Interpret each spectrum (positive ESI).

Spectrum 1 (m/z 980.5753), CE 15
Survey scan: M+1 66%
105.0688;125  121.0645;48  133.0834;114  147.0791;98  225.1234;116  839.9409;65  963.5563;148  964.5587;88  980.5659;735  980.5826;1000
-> Formula: undetermined. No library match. tR 2.2 min.

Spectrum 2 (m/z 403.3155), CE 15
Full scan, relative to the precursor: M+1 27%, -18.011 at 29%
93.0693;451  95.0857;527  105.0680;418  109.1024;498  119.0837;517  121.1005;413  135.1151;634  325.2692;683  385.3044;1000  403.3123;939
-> Losses from the precursor: H2O to 385.3044, C6H6 to 325.2692. Tentative formulas, best first: C21H43N2O5+ (score 0.90, explains 100%). Top candidate: [M+H]+ of C21H42N2O5. Assuming C21H43N2O5+: peaks explained: 385.3044 C21H41N2O4+, 325.2692 C20H37O3+, 135.1151 C10H15+, 121.1005 C9H13+, 119.0837 C9H11+, 109.1024 C8H13+, 105.0680 C8H9+, 95.0857 C7H11+, 93.0693 C7H9+. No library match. tR 2.1 min.

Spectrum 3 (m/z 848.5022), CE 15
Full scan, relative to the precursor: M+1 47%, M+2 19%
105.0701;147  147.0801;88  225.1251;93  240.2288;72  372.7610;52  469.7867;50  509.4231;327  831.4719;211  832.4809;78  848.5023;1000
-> Losses from the precursor: NH3 to 831.4719. Formula: undetermined. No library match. tR 2.1 min.

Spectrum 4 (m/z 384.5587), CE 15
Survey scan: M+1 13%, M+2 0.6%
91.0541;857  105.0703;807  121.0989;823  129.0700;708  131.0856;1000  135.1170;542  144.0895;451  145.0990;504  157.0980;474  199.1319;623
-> Fragments with one fitting formula: 135.1170 C10H15+. Formula: undetermined. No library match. tR 2.0 min.

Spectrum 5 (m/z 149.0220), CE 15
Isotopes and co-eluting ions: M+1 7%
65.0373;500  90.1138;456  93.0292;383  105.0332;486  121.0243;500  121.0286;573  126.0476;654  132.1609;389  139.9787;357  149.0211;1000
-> Tentative composition C8H5O3+. This scan alone may not settle the call. Much of the strong signal is not assigned to this ion. tR 2.1 min.

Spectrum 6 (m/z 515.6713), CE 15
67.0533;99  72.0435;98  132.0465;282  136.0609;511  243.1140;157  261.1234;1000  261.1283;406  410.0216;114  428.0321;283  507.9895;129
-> Fragments with one fitting formula: 72.0435 C3H6NO+. Formula: undetermined. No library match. The spectrum may be mixed. tR 2.0 min.

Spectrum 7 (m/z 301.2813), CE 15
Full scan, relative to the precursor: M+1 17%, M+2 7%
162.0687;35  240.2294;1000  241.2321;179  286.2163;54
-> [M+H]+ of C17H36N2O2; a weak lead is lauramidopropyl dimethylamine oxide, CCCCCCCCCCCC(=O)NCCC[N+](C)(C)[O-] or something close to it. tR 2.1 min.
Candidates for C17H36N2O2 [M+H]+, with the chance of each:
  lauramidopropyl dimethylamine oxide, CCCCCCCCCCCC(=O)NCCC[N+](C)(C)[O-]: 59%
  other: 41%
Assigned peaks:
  240.2294 C15H30NO+ loss of C2H7NO

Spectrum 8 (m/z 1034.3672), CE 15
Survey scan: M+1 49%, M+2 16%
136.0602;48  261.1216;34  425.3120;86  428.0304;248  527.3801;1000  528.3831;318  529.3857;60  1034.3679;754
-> Composition C39H71N7O17P3S+; not identified further. Much of the strong signal is not assigned to this ion. tR 2.0 min.

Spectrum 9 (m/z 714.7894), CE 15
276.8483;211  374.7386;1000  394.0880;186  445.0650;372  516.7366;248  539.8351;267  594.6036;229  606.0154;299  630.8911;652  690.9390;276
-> Formula: undetermined. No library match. tR 1.4 min.

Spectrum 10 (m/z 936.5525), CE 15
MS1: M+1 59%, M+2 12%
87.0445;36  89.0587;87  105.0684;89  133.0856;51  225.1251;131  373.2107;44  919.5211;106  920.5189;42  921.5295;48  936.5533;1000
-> Losses from the precursor: NH3 to 919.5211. Fragments with one fitting formula: 89.0587 C4H9O2+, 87.0445 C4H7O2+. Formula: undetermined. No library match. tR 2.1 min.

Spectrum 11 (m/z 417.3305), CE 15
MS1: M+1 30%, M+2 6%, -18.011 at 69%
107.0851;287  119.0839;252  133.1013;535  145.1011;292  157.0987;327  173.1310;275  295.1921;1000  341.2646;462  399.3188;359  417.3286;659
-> Losses from the precursor: H2O to 399.3188. Tentative formulas, best first: C22H45N2O5+ (score 0.88, explains 91%). Top candidate: [M+H]+ of C22H44N2O5. Assuming C22H45N2O5+: assigned ions: 399.3188 C22H43N2O4+, 341.2646 C20H37O4+, 173.1310 C13H17+, 157.0987 C12H13+, 145.1011 C11H13+, 133.1013 C10H13+, 119.0839 C9H11+, 107.0851 C8H11+. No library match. tR 2.1 min.

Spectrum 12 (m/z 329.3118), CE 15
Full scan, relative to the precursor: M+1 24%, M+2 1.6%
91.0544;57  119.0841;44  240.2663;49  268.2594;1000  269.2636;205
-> Tentative formulas, best first: C19H41N2O2+ (score 0.23, explains 64%). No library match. tR 2.1 min.

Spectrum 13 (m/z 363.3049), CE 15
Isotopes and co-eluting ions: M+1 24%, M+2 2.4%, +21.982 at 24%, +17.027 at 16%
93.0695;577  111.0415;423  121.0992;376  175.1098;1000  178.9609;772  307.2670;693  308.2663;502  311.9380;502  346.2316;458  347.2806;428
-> Formula: undetermined. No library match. tR 2.0 min.

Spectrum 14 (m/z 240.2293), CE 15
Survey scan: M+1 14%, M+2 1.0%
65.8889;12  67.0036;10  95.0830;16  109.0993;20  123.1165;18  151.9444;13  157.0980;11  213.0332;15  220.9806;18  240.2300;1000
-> Composition C15H30NO+; not identified further. May be an in-source fragment. tR 2.1 min.

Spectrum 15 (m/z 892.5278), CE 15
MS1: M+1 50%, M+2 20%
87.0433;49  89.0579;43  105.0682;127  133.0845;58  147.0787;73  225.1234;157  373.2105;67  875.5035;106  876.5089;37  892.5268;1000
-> Losses from the precursor: NH3 to 875.5035. Fragments with one fitting formula: 89.0579 C4H9O2+, 87.0433 C4H7O2+. Formula: undetermined. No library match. tR 2.1 min.

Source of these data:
Instrument: Waters SYNAPT G2-S
